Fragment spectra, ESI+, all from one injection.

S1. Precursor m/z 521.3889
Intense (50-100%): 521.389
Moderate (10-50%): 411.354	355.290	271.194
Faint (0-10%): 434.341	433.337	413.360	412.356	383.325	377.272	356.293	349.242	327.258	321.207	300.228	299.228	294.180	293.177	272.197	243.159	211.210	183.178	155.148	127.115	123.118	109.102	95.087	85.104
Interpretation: Small ions: 123.118 C9H15+, 109.102 C8H13+. No confident formula. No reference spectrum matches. Eluted at 10.8 min.

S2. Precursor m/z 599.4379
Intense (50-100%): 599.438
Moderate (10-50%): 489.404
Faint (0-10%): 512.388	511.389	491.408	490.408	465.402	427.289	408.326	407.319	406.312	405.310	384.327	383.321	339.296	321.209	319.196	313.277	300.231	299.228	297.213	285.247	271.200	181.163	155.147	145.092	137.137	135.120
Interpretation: No confident formula. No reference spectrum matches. Eluted at 11.0 min.

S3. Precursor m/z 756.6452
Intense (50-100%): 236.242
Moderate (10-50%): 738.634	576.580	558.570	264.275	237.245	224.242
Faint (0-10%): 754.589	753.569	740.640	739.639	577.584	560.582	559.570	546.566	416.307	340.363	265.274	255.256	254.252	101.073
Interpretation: Losses from the precursor: H2O to 738.634, C6H12O6 to 576.580. No confident formula. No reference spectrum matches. Eluted at 11.7 min.

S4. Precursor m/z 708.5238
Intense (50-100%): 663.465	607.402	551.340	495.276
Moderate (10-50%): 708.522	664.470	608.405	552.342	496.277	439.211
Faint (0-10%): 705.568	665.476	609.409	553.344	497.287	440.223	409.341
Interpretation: Ranked ion formulas (unconfirmed): C44H70NO6+ (53% of fragment height). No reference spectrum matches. Eluted at 11.8 min.

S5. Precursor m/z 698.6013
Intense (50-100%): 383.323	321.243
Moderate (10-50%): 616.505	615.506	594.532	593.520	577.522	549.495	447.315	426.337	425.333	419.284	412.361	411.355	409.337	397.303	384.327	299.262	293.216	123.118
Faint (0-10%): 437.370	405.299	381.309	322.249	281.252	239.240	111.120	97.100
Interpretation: Small ions: 123.118 C9H15+. No confident formula. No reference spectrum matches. Eluted at 12.3 min.

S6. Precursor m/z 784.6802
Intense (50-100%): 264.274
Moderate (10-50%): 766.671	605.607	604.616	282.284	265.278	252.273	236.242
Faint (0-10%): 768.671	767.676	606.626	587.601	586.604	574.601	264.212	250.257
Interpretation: Losses from the precursor: H2O to 766.671, C6H12O6 to 604.616. No confident formula. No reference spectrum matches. Eluted at 12.5 min.

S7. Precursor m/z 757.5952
Intense (50-100%): 757.598 [precursor]
Faint (0-10%): 755.573	755.454	641.513 [C39H70NaO5+]	586.454	585.450	557.419 [C33H58NaO5+]	529.389 [C31H54NaO5+]	501.366	476.340	475.333	459.347 [C27H48NaO4+]	439.380	438.360	437.362 [C25H50NaO4+]	322.248	321.245 [C20H33O3+]	319.227 [C18H32NaO3+]	293.208
Interpretation: Tentative composition C45H82NaO7+. Eluted at 13.0 min.

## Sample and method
Source given for the study: food metagenome
Mass spectrometer: maXis
Study design: Untargeted LC-MS/MS metabolomics of a plate of diverse complex food samples from the Global FoodOmics project. Each run is a different food item extracted with ethanol; no treatment comparison is designed.
Preparation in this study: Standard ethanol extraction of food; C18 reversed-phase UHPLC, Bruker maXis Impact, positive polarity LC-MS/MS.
Food item: butter
Material: food
Extract: ethanol
Method: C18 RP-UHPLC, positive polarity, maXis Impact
Dataset: GFOP - Food - Plate9 complex
